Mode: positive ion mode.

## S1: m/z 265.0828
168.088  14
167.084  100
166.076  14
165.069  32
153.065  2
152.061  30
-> Tentative formulas, best first: C15H14NaO3+ (score 0.12, explains 65%). Elutes at 303 s.

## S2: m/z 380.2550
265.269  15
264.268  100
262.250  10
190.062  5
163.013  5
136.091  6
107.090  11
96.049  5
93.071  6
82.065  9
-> Ion formula C18H39NO5P+; adduct and structure open. A better scan would help confirm this. Elutes at 352 s.

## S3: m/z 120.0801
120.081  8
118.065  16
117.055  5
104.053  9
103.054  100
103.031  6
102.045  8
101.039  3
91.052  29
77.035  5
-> Ion formula C8H10N+; adduct and structure open. A better scan would help confirm this. (p = 0.94). Elutes at 29 s.
Peaks:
  103.054 = C8H7+
  120.081 = C8H10N+ precursor

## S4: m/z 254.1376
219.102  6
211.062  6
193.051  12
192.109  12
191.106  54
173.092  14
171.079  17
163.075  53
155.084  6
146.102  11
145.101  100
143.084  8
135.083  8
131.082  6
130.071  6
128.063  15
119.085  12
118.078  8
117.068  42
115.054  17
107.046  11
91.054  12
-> Likely Ibuprofen carboxy acid, CC(Cc1ccc(C(C)C(=O)O)cc1)C(=O)O (C13H16O4, [M+NH4]+). Class: Phenylpropanoic acids. (p = 0.82). Elutes at 244 s.
Peaks:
  91.054 = C7H7+ benzyl/tropylium
  115.054 = C9H7+
  119.085 = C9H11+
  145.101 = C11H13+
  163.075 = C10H11O2+
  171.079 = C12H11O+
  191.106 = C12H15O2+
Chance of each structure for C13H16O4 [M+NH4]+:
  Ibuprofen carboxy acid, CC(Cc1ccc(C(C)C(=O)O)cc1)C(=O)O: 0.82
  2-[3-(1-carboxyethyl)-5-methylphenyl]propanoic acid, Cc1cc(C(C)C(=O)O)cc(C(C)C(=O)O)c1: 0.04
  other: 0.14

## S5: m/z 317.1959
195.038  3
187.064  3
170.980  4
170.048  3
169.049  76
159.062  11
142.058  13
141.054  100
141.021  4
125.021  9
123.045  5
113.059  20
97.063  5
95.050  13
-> Tentative formulas, best first: C17H25N4O2+ (score 0.14, explains 64%). Elutes at 349 s.

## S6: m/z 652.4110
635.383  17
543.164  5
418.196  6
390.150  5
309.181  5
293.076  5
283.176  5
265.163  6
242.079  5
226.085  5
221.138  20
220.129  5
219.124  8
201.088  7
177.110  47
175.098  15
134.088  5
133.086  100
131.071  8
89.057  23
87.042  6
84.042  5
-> Likely HO-PEG14-OH, OCCOCCOCCOCCOCCOCCOCCOCCOCCOCCOCCOCCOCCOCCO (C28H58O15, [M+NH4]+). Class: Organooxygen compounds. (p = 0.82). Elutes at 208 s.
Peaks:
  133.086 = C6H13O3+
  175.098 = C11H13NO+•
  221.138 = C10H21O5+
  226.085 = C14H12NO2+
  265.163 = C12H25O6+
  635.383 = C28H59O15+
Chance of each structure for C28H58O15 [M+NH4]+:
  HO-PEG14-OH, OCCOCCOCCOCCOCCOCCOCCOCCOCCOCCOCCOCCOCCOCCO: 0.82
  other: 0.18

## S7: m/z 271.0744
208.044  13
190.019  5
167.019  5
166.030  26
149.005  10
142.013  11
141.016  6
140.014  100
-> Ion formula C11H15N2O4S+; adduct and structure open. A better scan would help confirm this. Elutes at 34 s.

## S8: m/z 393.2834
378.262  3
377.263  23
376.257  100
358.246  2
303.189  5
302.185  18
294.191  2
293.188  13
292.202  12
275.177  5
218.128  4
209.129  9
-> [M+NH4]+ of C21H33N3O3; best candidate, uncertain: CC(C)(C)C(=O)Nc1cc(NC(=O)C(C)(C)C)cc(NC(=O)C(C)(C)C)c1. Class: Benzene and substituted derivatives. (p = 0.67). Elutes at 328 s.
Peaks:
  218.128 = C12H16N3O+
  293.188 = C19H23N3+•
  302.185 = C19H26O3+•
  376.257 = C21H34N3O3+
Chance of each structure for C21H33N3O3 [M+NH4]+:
  CC(C)(C)C(=O)Nc1cc(NC(=O)C(C)(C)C)cc(NC(=O)C(C)(C)C)c1: 0.67
  N-[3,5-bis(2-methylbutanoylamino)phenyl]-2-methylbutanamide, CCC(C)C(=O)Nc1cc(NC(=O)C(C)CC)cc(NC(=O)C(C)CC)c1: 0.05
  other: 0.28

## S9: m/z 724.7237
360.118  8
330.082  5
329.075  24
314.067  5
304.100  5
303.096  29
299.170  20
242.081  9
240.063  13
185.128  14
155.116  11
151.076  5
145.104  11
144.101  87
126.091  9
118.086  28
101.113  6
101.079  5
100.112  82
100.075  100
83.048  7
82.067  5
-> Fragments with one fitting formula: 118.086 C5H12NO2+, 100.112 C6H14N+. Elutes at 150 s.

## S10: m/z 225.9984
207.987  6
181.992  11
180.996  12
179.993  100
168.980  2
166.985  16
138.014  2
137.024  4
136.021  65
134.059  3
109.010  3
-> Likely 2-(1,3-benzothiazol-2-ylsulfanyl)acetic acid, O=C(O)CSc1nc2ccccc2s1 (C9H7NO2S2, [M+H]+). Class: Benzothiazoles. (p = 0.74). Elutes at 251 s.
Peaks:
  136.021 = C7H6NS+
  166.985 = C7H5NS2+•
  179.993 = C8H6NS2+
  207.987 = C9H6NOS2+
Chance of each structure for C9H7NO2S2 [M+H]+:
  2-(1,3-benzothiazol-2-ylsulfanyl)acetic acid, O=C(O)CSc1nc2ccccc2s1: 0.74
  other: 0.26

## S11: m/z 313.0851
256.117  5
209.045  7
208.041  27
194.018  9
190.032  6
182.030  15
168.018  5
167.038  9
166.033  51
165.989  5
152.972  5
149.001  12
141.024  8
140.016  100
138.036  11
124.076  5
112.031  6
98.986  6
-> Likely Acetaminophen mercapturate, CC(=O)Nc1ccc(O)c(SCC(NC(C)=O)C(=O)O)c1 (C13H16N2O5S, [M+H]+). Class: Carboxylic acids and derivatives. (p = 0.77). Elutes at 88 s.
Peaks:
  124.076 = C7H10NO+
  138.036 = C7H8NS+
  140.016 = C6H6NOS+
  149.001 = C3H5N2O3S+
  190.032 = C10H8NOS+
Chance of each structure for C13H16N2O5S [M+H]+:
  Acetaminophen mercapturate, CC(=O)Nc1ccc(O)c(SCC(NC(C)=O)C(=O)O)c1: 0.77
  other: 0.23

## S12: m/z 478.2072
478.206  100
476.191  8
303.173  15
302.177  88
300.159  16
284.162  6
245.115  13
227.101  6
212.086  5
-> Best ion formula, uncertain: C24H32NO9+. Elutes at 63 s.

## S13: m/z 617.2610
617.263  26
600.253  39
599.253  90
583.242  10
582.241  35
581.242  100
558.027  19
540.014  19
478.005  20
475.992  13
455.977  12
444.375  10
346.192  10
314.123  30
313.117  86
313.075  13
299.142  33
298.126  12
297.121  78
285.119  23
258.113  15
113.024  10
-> Best ion formula, uncertain: C33H37N4O8+. A better scan would help confirm this. Elutes at 313 s.

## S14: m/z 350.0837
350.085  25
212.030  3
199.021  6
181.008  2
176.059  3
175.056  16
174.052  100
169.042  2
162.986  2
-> [M+Na]+ of C14H17NO8; probably Acetaminophen glucuronide, CC(=O)Nc1ccc(OC2OC(C(=O)O)C(O)C(O)C2O)cc1 or a near isomer. Class: Organooxygen compounds. (p = 0.89). Elutes at 27 s.
Peaks:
  174.052 = C8H9NNaO2+
  199.021 = C6H8NaO6+
  350.085 = C14H17NNaO8+ precursor
Chance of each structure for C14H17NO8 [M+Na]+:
  Acetaminophen glucuronide, CC(=O)Nc1ccc(OC2OC(C(=O)O)C(O)C(O)C2O)cc1: 0.89
  other: 0.11

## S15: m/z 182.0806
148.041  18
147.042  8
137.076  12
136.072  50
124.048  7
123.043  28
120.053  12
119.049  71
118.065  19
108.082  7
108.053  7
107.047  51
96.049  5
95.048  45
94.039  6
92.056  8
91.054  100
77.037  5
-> Likely Tyrosine, NC(Cc1ccc(O)cc1)C(=O)O (C9H11NO3, [M+H]+). Class: Carboxylic acids and derivatives. A better scan would help confirm this. (p = 0.85). Elutes at 22 s.
Peaks:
  91.054 = C7H7+ benzyl/tropylium
  95.048 = C6H7O+
  118.065 = C8H8N+
  119.049 = C8H7O+
Chance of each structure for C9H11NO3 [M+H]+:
  Tyrosine, NC(Cc1ccc(O)cc1)C(=O)O: 0.85
  other: 0.15

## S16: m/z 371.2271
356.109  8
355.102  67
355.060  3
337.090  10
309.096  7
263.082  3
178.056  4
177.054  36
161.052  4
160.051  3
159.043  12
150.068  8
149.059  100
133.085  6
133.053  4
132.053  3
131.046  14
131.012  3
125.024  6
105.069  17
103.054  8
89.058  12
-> Best ion formula, uncertain: C16H35O9+. Another ion of the same compound would help confirm this. (p = 0.76). Elutes at 166 s.
Peaks:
  103.054 = C8H7+
  105.069 = C8H9+
  133.085 = C6H13O3+
  149.059 = C9H9O2+
  159.043 = C10H7O2+
  177.054 = C10H9O3+

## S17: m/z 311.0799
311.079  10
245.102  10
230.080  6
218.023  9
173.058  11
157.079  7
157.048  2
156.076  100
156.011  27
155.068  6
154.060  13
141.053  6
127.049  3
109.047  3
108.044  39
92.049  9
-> Likely Sulfadimethoxine, COc1cc(NS(=O)(=O)c2ccc(N)cc2)nc(OC)n1 (C12H14N4O4S, [M+H]+). Class: Benzene and substituted derivatives. (p = 0.79). Elutes at 228 s.
Peaks:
  92.049 = C6H6N+
  108.044 = C6H6NO+
  154.060 = C6H8N3O2+
  156.011 = C6H6NO2S+
  156.076 = C6H10N3O2+
  173.058 = C9H7N3O+•
  218.023 = C6H8N3O4S+
  245.102 = C12H13N4O2+
  311.079 = C12H15N4O4S+ precursor
Chance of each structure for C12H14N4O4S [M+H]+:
  Sulfadimethoxine, COc1cc(NS(=O)(=O)c2ccc(N)cc2)nc(OC)n1: 0.79
  sulphamoprine, COc1cc(OC)nc(NS(=O)(=O)c2ccc(N)cc2)n1: 0.09
  Sulfadoxine, COc1ncnc(NS(=O)(=O)c2ccc(N)cc2)c1OC: 0.05
  other: 0.07

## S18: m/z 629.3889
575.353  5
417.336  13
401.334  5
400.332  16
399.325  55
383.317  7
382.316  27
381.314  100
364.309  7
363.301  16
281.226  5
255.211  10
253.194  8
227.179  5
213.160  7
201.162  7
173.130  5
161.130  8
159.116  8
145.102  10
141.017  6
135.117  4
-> Likely formula C33H56O11 ([M+H]+, ion C33H57O11+). Elutes at 296 s.

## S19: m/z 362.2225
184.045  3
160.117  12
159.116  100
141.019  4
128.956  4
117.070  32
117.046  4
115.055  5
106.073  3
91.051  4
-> Best ion formula, uncertain: C23H28N3O+. (p = 0.79). Elutes at 217 s.
Peaks:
  117.070 = C9H9+
  159.116 = C12H15+
Chance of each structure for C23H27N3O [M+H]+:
  CC(NC(=O)CN(C)Cc1ccc(C#N)cc1)c1ccc2c(c1)CCCC2: 0.09
  CCCC1c2ccccc2CC1NCCCOc1cccc2nccnc12: 0.04
  other: 0.87

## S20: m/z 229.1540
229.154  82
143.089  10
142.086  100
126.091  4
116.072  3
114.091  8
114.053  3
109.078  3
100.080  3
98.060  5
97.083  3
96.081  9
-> [M]+ of C11H21N2O3; best candidate, uncertain: Tmap, CC(C(=O)N1CCCC1C(=O)[O-])[N+](C)(C)C. (p = 0.69). Elutes at 23 s.
Peaks:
  96.081 = C6H10N+
  98.060 = C5H8NO+
  114.091 = C6H12NO+
  142.086 = C7H12NO2+
  229.154 = C11H21N2O3+ precursor
Chance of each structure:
  Tmap, CC(C(=O)N1CCCC1C(=O)[O-])[N+](C)(C)C as [M]+: 0.69
  C[N+](C)(C)CCC(=O)N1CCCC1C(=O)O as [M]+ (in silico): 0.03
  other: 0.28

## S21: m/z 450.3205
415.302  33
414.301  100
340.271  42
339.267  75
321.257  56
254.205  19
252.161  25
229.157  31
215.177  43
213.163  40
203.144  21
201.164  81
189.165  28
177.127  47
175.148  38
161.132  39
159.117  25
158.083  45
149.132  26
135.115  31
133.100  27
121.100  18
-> Likely Glycoursodeoxycholic acid, CC(CCC(=O)NCC(=O)O)C1CCC2C3C(O)CC4CC(O)CCC4(C)C3CCC12C (C26H43NO5, [M+H]+). Class: Steroids and steroid derivatives. (p = 0.82). Elutes at 319 s.
Peaks:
  121.100 = C9H13+
  133.100 = C10H13+
  149.132 = C11H17+
  159.117 = C12H15+
  161.132 = C12H17+
  175.148 = C13H19+
  177.127 = C12H17O+
  201.164 = C15H21+
  213.163 = C16H21+
  215.177 = C16H23+
  229.157 = C16H21O+
  321.257 = C24H33+
  339.267 = C24H35O+
  414.301 = C26H40NO3+
Chance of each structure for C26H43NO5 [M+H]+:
  Glycoursodeoxycholic acid, CC(CCC(=O)NCC(=O)O)C1CCC2C3C(O)CC4CC(O)CCC4(C)C3CCC12C: 0.82
  glycodeoxycholic acid, CC(CCC(=O)NCC(=O)O)C1CCC2C3CCC4CC(O)CCC4(C)C3CC(O)C12C: 0.03
  other: 0.15

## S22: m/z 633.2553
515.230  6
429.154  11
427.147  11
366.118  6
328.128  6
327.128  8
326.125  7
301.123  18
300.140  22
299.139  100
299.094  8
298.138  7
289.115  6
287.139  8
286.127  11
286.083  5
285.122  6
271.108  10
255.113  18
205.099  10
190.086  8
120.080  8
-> Best ion formula, uncertain: C33H37N4O9+. This spectrum alone may not be enough to confirm it. (p = 0.55). Elutes at 314 s.
Peaks:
  120.080 = C8H10N+
  190.086 = C11H12NO2+
  255.113 = C15H15N2O2+
  271.108 = C15H15N2O3+
  285.122 = C16H17N2O3+
  286.127 = C13H20NO6+
  287.139 = C16H19N2O3+
  298.138 = C13H20N3O5+
  299.139 = C17H19N2O3+
  327.128 = C13H19N4O6+
  328.128 = C17H18N3O4+
  366.118 = C17H20NO8+
  515.230 = C29H31N4O5+

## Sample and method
Sample origin: Homo sapiens
Mass spectrometer: maXis
Material: plasma
Study: S aureus infection biomarkers
Tags: GNPS, Metabolomics, plasma, human
Repository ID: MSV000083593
